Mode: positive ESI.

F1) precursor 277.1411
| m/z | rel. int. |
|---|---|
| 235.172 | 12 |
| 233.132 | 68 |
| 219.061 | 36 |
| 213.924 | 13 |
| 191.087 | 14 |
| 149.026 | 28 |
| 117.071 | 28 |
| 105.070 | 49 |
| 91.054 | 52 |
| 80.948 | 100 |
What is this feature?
Small ions: 105.070 C8H9+, 91.054 C7H7+. RT = 4.2 min

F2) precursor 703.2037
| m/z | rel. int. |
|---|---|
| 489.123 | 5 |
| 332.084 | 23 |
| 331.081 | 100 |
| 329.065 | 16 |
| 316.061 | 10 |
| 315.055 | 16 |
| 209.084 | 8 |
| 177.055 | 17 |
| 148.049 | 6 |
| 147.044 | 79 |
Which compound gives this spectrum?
Best ion formula, uncertain: C37H35O14+. RT = 4.3 min.
Assigned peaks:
- 147.044 C9H7O2+
- 177.055 C10H9O3+
- 315.055 C9H15O12+
- 329.065 C17H13O7+
- 331.081 C17H15O7+
- 489.123 C20H25O14+

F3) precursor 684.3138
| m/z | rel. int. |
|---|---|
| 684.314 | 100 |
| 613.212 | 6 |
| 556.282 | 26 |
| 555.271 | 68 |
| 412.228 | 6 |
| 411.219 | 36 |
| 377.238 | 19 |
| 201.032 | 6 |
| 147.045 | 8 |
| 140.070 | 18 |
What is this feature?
Best ion formula, uncertain: C30H51N3NaO11S+. Another ion of the same compound would help confirm this. RT = 4.2 min.
Assigned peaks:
- 140.070 C7H10NO2+
- 147.045 C9H7O2+
- 377.238 C22H35NO2S+•
- 555.271 C25H44N2NaO8S+
- 684.314 C30H51N3NaO11S+ (precursor)

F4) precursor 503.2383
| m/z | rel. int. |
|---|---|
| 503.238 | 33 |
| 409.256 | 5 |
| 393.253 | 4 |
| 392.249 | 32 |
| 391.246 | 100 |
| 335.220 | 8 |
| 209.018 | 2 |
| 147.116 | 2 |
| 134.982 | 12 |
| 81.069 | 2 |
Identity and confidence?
Best ion formula, uncertain: C22H41NaO9P+. RT = 4.1 min.
Assigned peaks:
- 134.982 CH5NaO4P+
- 335.220 C18H32NaO4+
- 391.246 C21H36NaO5+
- 409.256 C21H38NaO6+ (loss of CH3O3P)
- 503.238 C22H41NaO9P+ (precursor)

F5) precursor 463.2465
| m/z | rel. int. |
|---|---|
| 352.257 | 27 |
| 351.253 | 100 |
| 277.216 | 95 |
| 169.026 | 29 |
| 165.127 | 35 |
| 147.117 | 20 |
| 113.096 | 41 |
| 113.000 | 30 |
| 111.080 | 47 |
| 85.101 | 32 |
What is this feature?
Formula candidates: C22H40O8P+ (91% of fragment height). The first would be C22H39O8P as [M+H]+. Under C22H40O8P+: assigned ions: 351.253 C21H35O4+, 277.216 C18H29O2+, 169.026 C4H10O5P+, 165.127 C11H17O+, 147.117 C11H15+, 113.096 C7H13O+, 113.000 CH6O4P+, 111.080 C7H11O+, 85.101 C6H13+. RT = 4.1 min

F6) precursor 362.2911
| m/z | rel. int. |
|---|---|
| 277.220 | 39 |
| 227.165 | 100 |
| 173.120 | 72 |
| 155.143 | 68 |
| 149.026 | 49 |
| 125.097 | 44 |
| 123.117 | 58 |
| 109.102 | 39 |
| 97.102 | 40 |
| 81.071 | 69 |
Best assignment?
Ion formula C19H40NO5+; adduct and structure open. This scan alone may not settle the call. RT = 4.3 min

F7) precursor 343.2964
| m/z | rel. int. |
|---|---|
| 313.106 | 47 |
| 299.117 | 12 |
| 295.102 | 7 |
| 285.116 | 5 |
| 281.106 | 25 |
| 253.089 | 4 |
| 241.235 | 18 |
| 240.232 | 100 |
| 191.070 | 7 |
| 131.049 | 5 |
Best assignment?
Ion formula C19H39N2O3+; adduct and structure open. Much of the strong signal is not assigned to this ion. RT = 4.2 min

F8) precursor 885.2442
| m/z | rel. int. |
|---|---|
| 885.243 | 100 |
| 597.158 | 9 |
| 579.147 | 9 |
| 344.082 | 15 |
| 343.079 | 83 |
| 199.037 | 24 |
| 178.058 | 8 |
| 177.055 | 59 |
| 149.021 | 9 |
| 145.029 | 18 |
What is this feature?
Tentatively COc1cc(C=CC(=O)OCC2OC(COC(C)=O)(OC3OC(COC(C)=O)C(O)C(OC(C)=O)C3OC(C)=O)C(OC(=O)C=Cc3ccc(O)c(OC)c3)C2O)ccc1O or a related isomer (C40H46O21, [M+Na]+). Class: Carboxylic acids and derivatives. RT = 4.1 min.
Assigned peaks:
- 145.029 C9H5O2+
- 149.021 C6H6NaO3+
- 177.055 C10H9O3+
- 199.037 C10H8NaO3+
- 343.079 C16H16NaO7+
- 885.243 C40H46NaO21+ (precursor)
Ranked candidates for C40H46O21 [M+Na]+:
- COc1cc(C=CC(=O)OCC2OC(COC(C)=O)(OC3OC(COC(C)=O)C(OC(C)=O)C(O)C3OC(C)=O)C(OC(=O)C=Cc3ccc(O)c(OC)c3)C2O)ccc1O 0.30
- COc1cc(C=CC(=O)OCC2OC(COC(C)=O)(OC3OC(COC(C)=O)C(O)C(OC(C)=O)C3OC(C)=O)C(OC(=O)C=Cc3ccc(O)c(OC)c3)C2O)ccc1O 0.19
- COc1cc(C=CC(=O)OCC2OC(COC(C)=O)(OC3OC(COC(C)=O)C(OC(C)=O)C(OC(C)=O)C3O)C(OC(=O)C=Cc3ccc(O)c(OC)c3)C2O)ccc1O 0.12
- COc1cc(C=CC(=O)OCC2OC(CO)(OC3OC(COC(C)=O)C(OC(C)=O)C(OC(C)=O)C3OC(C)=O)C(OC(=O)C=Cc3ccc(O)c(OC)c3)C2O)ccc1O 0.06
- not listed 0.33

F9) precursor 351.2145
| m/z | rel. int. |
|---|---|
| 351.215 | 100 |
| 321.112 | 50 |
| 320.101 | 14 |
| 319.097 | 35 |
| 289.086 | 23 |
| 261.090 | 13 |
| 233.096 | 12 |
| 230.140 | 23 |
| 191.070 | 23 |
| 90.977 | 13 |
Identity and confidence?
Best ion formula, uncertain: C20H31O5+. This scan alone may not settle the call. Much of the strong signal is not assigned to this ion. RT = 4.2 min

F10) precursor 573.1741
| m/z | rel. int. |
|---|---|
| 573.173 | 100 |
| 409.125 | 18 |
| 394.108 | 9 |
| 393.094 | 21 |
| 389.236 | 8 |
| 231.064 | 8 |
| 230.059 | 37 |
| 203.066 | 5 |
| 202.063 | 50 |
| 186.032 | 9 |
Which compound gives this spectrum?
Ion C30H30NaO10+, likely [M+Na]+ of C30H30O10; structure open. RT = 4.1 min.
Assigned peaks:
- 186.032 C11H6O3+•
- 202.063 C12H10O3+•
- 393.094 C20H18NaO7+
- 409.125 C21H22NaO7+
- 573.173 C30H30NaO10+ (precursor)

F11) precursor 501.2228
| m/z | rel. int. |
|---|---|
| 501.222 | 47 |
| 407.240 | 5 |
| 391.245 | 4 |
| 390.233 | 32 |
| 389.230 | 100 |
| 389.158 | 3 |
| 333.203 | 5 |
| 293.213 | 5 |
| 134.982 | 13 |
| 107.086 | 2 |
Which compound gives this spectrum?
Best ion formula, uncertain: C22H39NaO9P+. Another ion of the same compound would help confirm this. RT = 4.3 min.
Assigned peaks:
- 134.982 CH5NaO4P+
- 293.213 C18H29O3+
- 333.203 C18H30NaO4+
- 407.240 C21H36NaO6+ (loss of CH3O3P)
- 501.222 C22H39NaO9P+ (precursor)

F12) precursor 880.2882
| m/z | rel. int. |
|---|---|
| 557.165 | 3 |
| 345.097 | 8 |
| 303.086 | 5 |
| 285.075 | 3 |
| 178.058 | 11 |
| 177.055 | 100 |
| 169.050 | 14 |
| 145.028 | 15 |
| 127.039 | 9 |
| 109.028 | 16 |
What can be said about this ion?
Tentatively COc1cc(C=CC(=O)OCC2OC(COC(C)=O)(OC3OC(COC(C)=O)C(O)C(OC(C)=O)C3OC(C)=O)C(OC(=O)C=Cc3ccc(O)c(OC)c3)C2O)ccc1O or a related isomer (C40H46O21, [M+NH4]+). RT = 4.2 min.
Assigned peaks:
- 109.028 C6H5O2+
- 127.039 C6H7O3+
- 145.028 C9H5O2+
- 169.050 C8H9O4+
- 177.055 C10H9O3+
- 303.086 C16H15O6+
- 345.097 C18H17O7+
Ranked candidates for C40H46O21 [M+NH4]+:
- COc1cc(C=CC(=O)OCC2OC(COC(C)=O)(OC3OC(COC(C)=O)C(OC(C)=O)C(O)C3OC(C)=O)C(OC(=O)C=Cc3ccc(O)c(OC)c3)C2O)ccc1O 0.30
- COc1cc(C=CC(=O)OCC2OC(COC(C)=O)(OC3OC(COC(C)=O)C(O)C(OC(C)=O)C3OC(C)=O)C(OC(=O)C=Cc3ccc(O)c(OC)c3)C2O)ccc1O 0.19
- COc1cc(C=CC(=O)OCC2OC(COC(C)=O)(OC3OC(COC(C)=O)C(OC(C)=O)C(OC(C)=O)C3O)C(OC(=O)C=Cc3ccc(O)c(OC)c3)C2O)ccc1O 0.09
- not listed 0.42

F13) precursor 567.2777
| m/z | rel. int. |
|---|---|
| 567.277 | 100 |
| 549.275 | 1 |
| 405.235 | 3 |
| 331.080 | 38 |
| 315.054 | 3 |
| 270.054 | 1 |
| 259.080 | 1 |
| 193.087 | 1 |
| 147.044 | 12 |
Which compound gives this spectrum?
Ion formula C27H44NaO11+; adduct and structure open. Another ion of the same compound would help confirm this. RT = 4.1 min

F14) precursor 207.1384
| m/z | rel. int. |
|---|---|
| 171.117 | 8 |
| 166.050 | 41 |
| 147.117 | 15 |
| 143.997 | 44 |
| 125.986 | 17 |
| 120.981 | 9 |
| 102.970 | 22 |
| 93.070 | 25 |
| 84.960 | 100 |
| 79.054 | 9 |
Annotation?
Ion formula C13H19O2+; adduct and structure open. Much of the strong signal is not assigned to this ion. RT = 4.3 min

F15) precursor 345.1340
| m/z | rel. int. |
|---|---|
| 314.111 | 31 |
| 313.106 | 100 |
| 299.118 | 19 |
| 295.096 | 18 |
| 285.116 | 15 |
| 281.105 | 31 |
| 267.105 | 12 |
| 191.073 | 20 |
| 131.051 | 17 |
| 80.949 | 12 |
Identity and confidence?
Ion formula C19H21O6+; adduct and structure open. This scan alone may not settle the call. Much of the strong signal is not assigned to this ion. RT = 4.3 min

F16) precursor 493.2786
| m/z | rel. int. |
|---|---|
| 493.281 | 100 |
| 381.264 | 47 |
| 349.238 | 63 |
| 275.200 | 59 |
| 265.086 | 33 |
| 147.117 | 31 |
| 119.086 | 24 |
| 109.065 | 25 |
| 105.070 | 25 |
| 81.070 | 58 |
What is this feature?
Ion C28H37N4O4+, likely [M+H]+ of C28H36N4O4; structure open. This scan alone may not settle the call. RT = 4.4 min.
Assigned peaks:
- 81.070 C6H9+
- 105.070 C8H9+
- 109.065 C7H9O+
- 119.086 C9H11+
- 147.117 C11H15+
- 265.086 C17H13O3+
- 275.200 C18H27O2+
- 381.264 C23H33N4O+
- 493.281 C28H37N4O4+ (precursor)
Ranked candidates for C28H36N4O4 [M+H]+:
- O=C1C2c3cc(ccc3OC2c2ccc(O)cc2)C2CC(O)=NCCCN1CCCCNCCCN2 0.22
- O=C1CC2NCCCNCCCCN(CCCN1)C(=O)C=Cc1ccc(O)c(c1)Oc1ccc2cc1 0.07
- O=C1CC2NCCCNCCCCN(CCCN1)C(=O)C1c3c(cccc32)OC1c1ccc(O)cc1 0.07
- O=C1CC2NCCCCNCCCN(CCCN1)C(=O)C1c3cc2ccc3OC1c1ccc(O)cc1 0.04
- not listed 0.60

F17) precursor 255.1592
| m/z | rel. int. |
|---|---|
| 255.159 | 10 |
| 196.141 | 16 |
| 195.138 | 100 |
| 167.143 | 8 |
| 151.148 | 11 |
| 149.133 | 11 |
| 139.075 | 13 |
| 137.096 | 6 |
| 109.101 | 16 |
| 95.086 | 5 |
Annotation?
Ion C14H23O4+, likely [M+H]+ of C14H22O4; structure open. RT = 4.2 min.
Assigned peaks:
- 95.086 C7H11+
- 109.101 C8H13+
- 137.096 C9H13O+
- 139.075 C8H11O2+
- 149.133 C11H17+
- 151.148 C11H19+
- 167.143 C11H19O+ (loss of C3H4O3)
- 195.138 C12H19O2+ (loss of C2H4O2)
- 255.159 C14H23O4+ (precursor)

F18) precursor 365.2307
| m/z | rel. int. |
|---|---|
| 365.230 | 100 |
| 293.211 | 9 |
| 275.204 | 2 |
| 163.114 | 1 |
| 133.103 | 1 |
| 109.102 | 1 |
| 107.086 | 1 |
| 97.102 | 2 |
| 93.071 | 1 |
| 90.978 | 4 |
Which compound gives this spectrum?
Small ions: 109.102 C8H13+, 107.086 C8H11+, 97.102 C7H13+, 93.071 C7H9+. RT = 4.3 min

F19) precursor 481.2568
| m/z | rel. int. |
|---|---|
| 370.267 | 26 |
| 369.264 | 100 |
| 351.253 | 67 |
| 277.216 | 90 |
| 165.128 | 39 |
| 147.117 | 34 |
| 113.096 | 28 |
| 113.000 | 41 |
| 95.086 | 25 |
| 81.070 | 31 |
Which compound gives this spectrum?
Small ions: 147.117 C11H15+, 95.086 C7H11+, 81.070 C6H9+. RT = 4.1 min

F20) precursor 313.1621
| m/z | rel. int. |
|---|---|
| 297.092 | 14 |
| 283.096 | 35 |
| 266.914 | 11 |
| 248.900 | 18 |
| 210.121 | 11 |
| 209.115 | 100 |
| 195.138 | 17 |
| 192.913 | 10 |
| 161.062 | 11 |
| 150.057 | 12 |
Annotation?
Best ion formula, uncertain: C14H26NaO6+. Another ion of the same compound would help confirm this. RT = 4.3 min.
Assigned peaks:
- 195.138 C12H19O2+
- 209.115 C10H18NaO3+

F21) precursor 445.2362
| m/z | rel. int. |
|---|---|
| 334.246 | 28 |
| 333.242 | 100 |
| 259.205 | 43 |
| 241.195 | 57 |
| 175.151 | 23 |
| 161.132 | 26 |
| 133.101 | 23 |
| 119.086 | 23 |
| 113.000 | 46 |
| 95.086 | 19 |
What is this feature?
Ion C22H38O7P+, likely [M+H]+ of C22H37O7P; structure open. RT = 4.3 min.
Assigned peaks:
- 95.086 C7H11+
- 113.000 CH6O4P+
- 119.086 C9H11+
- 133.101 C10H13+
- 161.132 C12H17+
- 241.195 C18H25+
- 259.205 C18H27O+
- 333.242 C21H33O3+
Ranked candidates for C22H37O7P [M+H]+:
- CCC=CCC=CCC=CCC=CCCCCC(=O)OCC(O)COP(=O)(O)OC (in silico) 0.08
- CCC=CCC=CCC=CCC=CCCCCC(=O)OC(CO)COP(=O)(O)OC (in silico) 0.03
- not listed 0.89

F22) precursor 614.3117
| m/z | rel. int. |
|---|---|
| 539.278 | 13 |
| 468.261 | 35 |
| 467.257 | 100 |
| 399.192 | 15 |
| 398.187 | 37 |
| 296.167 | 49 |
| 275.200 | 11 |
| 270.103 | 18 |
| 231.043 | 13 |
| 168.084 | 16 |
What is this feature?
Ion C29H48N3O9S+, likely [M+H]+ of C29H47N3O9S; structure open. Class: Carboxylic acids and derivatives. Another ion of the same compound would help confirm this. RT = 4.3 min.
Assigned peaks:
- 168.084 C9H14NS+
- 270.103 C18H12N3+
- 275.200 C18H27O2+
- 296.167 C16H26NO2S+
- 398.187 C19H30N2O5S+•
- 467.257 C24H39N2O5S+
- 539.278 C27H43N2O7S+ (loss of C2H5NO2)

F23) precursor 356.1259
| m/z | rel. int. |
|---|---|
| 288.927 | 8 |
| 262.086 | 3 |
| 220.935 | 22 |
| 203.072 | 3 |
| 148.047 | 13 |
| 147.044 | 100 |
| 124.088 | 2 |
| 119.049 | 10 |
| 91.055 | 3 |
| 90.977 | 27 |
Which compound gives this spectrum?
Formula candidates: C16H20F2N3O2S+ (74% of fragment height). RT = 4.3 min

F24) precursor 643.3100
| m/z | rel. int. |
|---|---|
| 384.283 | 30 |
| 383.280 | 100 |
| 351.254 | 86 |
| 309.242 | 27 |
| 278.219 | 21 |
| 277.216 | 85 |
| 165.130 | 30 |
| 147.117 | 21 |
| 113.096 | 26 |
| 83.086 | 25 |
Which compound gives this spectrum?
Small ions: 147.117 C11H15+, 83.086 C6H11+. RT = 4.1 min

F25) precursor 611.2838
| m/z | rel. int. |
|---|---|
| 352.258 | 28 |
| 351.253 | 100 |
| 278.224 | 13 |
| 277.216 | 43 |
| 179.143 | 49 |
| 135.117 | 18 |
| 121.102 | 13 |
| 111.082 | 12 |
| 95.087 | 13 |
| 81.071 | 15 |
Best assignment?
A weak lead: PI 18:2, C27H47O13P, [M+H]+. This scan alone may not settle the call. RT = 4.1 min.
Assigned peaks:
- 81.071 C6H9+
- 135.117 C10H15+
- 179.143 C12H19O+
- 277.216 C18H29O2+
- 278.224 C18H30O2+•
- 351.253 C21H35O4+

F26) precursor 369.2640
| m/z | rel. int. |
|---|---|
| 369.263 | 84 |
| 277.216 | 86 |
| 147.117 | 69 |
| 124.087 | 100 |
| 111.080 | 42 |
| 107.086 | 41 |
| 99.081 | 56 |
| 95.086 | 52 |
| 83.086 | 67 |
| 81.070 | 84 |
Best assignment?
Best ion formula, uncertain: C21H37O5+. RT = 4.1 min.
Assigned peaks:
- 81.070 C6H9+
- 83.086 C6H11+
- 95.086 C7H11+
- 99.081 C6H11O+
- 107.086 C8H11+
- 111.080 C7H11O+
- 147.117 C11H15+
- 277.216 C18H29O2+ (loss of C3H8O3)
- 369.263 C21H37O5+ (precursor)

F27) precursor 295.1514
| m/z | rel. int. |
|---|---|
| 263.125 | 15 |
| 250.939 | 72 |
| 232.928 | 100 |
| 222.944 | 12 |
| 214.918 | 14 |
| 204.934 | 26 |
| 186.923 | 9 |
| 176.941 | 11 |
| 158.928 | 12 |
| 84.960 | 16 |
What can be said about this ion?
Ion C14H24NaO5+, likely [M+Na]+ of C14H24O5; structure open. Much of the strong signal is not assigned to this ion. RT = 4.3 min

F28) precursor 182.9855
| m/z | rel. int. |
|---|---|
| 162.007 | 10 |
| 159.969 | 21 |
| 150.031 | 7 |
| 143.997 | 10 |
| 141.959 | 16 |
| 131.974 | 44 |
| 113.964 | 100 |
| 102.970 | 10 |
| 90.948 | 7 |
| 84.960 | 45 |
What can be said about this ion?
Reads as inorganic or metal-containing ion. RT = 4.1 min

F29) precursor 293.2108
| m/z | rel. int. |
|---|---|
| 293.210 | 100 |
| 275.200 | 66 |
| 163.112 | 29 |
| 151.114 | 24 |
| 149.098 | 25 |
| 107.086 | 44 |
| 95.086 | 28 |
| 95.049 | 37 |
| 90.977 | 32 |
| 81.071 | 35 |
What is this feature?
Ion formula C18H29O3+; adduct and structure open. This scan alone may not settle the call. RT = 4.1 min

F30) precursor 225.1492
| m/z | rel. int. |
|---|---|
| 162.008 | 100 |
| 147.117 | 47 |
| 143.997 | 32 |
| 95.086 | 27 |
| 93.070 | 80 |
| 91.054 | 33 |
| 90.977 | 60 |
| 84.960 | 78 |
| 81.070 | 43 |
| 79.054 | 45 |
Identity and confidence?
Best ion formula, uncertain: C13H21O3+. RT = 4.3 min.
Assigned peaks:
- 79.054 C6H7+
- 81.070 C6H9+
- 91.054 C7H7+
- 93.070 C7H9+
- 95.086 C7H11+
- 147.117 C11H15+ (loss of C2H6O3)

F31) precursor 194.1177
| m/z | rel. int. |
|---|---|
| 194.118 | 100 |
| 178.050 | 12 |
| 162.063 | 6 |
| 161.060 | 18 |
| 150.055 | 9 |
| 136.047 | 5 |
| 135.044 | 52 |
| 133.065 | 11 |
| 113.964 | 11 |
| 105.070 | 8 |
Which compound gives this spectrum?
Ion C11H16NO2+, likely [M+H]+ of C11H15NO2; structure open. RT = 4.3 min.
Assigned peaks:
- 105.070 C8H9+ (loss of C3H7NO2)
- 133.065 C9H9O+ (loss of C2H7NO)
- 135.044 C8H7O2+ (loss of C3H9N)
- 150.055 C8H8NO2+ (loss of C3H8)
- 194.118 C11H16NO2+ (precursor)

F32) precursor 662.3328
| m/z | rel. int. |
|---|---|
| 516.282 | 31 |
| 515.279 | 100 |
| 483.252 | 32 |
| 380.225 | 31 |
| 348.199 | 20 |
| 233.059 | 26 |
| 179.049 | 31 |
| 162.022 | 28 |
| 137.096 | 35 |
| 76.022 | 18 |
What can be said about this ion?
Best ion formula, uncertain: C30H52N3O11S+. RT = 4.1 min.
Assigned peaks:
- 76.022 C2H6NS+
- 137.096 C9H13O+
- 162.022 C5H8NO3S+
- 348.199 C20H30NO2S+
- 380.225 C21H34NO3S+
- 483.252 C24H39N2O6S+
- 515.279 C25H43N2O7S+

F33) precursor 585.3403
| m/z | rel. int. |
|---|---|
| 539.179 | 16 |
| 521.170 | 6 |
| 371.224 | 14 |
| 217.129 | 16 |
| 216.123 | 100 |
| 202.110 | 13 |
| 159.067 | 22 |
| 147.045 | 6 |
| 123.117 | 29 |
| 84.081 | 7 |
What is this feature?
Small ions: 123.117 C9H15+, 84.081 C5H10N+. RT = 4.3 min

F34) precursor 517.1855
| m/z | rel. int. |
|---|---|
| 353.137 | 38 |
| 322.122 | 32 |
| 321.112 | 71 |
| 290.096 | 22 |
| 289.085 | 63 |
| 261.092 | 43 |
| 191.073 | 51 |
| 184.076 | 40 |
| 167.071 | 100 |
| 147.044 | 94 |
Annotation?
No confident match or formula. RT = 4.2 min

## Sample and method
Organism: Zea mays with Bacillus subtilis
Mass spectrometer: Q-Exactive
Preparation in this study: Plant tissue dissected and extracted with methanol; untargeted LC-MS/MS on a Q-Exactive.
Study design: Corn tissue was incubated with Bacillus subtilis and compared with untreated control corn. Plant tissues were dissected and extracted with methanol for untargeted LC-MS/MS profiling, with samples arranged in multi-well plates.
Treatment: Bacillus subtilis inoculation
Material: corn plant tissue
Extract: methanol
Study: Corn-Bacillus Interaction V
